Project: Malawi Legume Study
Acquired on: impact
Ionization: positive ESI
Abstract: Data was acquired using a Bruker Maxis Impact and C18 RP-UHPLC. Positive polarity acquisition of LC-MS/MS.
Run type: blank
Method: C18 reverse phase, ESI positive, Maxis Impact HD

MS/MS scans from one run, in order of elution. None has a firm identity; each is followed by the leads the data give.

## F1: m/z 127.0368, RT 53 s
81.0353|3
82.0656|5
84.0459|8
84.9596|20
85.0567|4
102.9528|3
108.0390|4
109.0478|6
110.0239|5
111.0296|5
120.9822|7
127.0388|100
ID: No annotation.

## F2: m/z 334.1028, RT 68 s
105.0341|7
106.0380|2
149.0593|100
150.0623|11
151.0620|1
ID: Tentative formulas, best first: C15H16N3O6+ (score 0.37, explains 100%).

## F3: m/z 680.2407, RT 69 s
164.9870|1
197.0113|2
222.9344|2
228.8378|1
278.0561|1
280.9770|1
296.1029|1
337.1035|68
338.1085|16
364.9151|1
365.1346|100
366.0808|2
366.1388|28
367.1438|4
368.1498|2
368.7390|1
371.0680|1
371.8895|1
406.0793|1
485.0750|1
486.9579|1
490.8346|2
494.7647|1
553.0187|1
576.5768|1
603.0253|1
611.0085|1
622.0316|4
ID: Tentative formulas, best first: C28H42NO18+ (score 0.45, explains 77%).

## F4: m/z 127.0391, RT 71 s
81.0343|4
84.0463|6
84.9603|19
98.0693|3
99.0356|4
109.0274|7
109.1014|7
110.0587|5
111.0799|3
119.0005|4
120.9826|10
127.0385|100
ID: Tentative composition C6H7O3+.

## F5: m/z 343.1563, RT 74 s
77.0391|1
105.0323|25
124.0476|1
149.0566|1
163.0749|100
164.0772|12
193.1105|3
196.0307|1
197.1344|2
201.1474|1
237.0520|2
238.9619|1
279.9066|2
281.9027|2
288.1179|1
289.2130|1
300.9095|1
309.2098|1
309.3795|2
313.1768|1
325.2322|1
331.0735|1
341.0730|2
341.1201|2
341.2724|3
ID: [M+H]+ of C20H22O5; best candidate, uncertain: Di(propylene glycol) dibenzoate, CC(COCC(C)OC(=O)c1ccccc1)OC(=O)c1ccccc1. A better scan would help confirm this.
Peaks:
- 105.0323: C7H5O+
- 163.0749: C10H11O2+
Ranked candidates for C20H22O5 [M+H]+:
- Di(propylene glycol) dibenzoate, CC(COCC(C)OC(=O)c1ccccc1)OC(=O)c1ccccc1 (0.52)
- 3-(3-benzoyloxypropoxy)propyl benzoate, O=C(OCCCOCCCOC(=O)c1ccccc1)c1ccccc1 (0.12)
- 2-(2-benzoyloxypropoxy)propyl benzoate, CC(COC(=O)c1ccccc1)OCC(C)OC(=O)c1ccccc1 (0.11)
- something else (0.25)

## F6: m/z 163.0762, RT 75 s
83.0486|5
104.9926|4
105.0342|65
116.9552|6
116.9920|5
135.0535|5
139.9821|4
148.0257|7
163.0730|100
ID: Tentative formulas, best first: C10H11O2+ (score 0.78, explains 43%). Assuming C10H11O2+: main product ions: 105.0342 C7H5O+, 83.0486 C5H7O+.

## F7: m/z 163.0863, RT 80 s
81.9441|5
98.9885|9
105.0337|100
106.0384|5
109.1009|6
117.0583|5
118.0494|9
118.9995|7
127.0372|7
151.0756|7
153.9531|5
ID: C9H11N2O+; most likely C9H10N2O as [M+H]+. No structure assigned. Likely class: Benzene and substituted derivatives.
Peaks:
- 105.0337: C7H5O+ (loss of C2H6N2)

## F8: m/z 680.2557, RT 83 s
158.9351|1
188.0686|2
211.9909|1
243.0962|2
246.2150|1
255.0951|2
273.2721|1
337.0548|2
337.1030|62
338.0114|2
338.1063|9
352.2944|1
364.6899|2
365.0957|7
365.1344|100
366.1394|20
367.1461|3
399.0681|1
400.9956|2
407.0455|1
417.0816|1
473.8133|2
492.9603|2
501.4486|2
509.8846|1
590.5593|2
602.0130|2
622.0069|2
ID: Tentative formulas, best first: C32H42NO15+ (score 0.26, explains 75%).

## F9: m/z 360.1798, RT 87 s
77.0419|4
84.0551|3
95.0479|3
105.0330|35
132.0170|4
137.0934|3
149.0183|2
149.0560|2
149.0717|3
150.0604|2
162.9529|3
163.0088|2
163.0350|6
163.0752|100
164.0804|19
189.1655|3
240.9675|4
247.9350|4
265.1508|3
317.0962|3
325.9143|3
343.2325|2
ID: Tentative composition C20H26NO5+. A better scan would help confirm this.
Peaks:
- 105.0330: C7H5O+
- 163.0752: C10H11O2+

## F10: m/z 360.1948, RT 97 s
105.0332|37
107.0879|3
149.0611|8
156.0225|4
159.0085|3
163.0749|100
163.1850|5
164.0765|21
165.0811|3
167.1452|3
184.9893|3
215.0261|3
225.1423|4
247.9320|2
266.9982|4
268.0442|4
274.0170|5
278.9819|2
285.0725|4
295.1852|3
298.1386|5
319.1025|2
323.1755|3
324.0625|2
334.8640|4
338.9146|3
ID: Tentative composition C19H26N3O4+. A better scan would help confirm this.
Peaks:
- 105.0332: C7H5O+
- 163.0749: C10H11O2+

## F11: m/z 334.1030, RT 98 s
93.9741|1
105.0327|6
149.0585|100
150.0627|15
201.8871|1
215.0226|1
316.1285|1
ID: Tentative formulas, best first: C15H16N3O6+ (score 0.51, explains 84%). If right, neutral C15H15N3O6, [M+H]+.

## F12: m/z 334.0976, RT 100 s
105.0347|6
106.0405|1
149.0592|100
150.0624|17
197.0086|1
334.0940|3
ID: No confident match or formula.

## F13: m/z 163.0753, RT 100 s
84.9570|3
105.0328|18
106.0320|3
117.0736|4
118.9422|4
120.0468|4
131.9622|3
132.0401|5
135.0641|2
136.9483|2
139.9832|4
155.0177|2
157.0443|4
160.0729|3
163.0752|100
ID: C10H11O2+; most likely C10H10O2 as [M+H]+. No structure assigned.

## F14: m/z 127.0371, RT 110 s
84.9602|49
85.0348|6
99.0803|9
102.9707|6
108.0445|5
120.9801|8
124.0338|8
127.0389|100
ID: Reads as inorganic or metal-containing ion.

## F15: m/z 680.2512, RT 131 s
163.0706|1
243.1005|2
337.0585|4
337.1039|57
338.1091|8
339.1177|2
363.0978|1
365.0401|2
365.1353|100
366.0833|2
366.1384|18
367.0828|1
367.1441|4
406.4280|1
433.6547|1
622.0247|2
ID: Tentative formulas, best first: C39H38NO10+ (score 0.12, explains 89%).
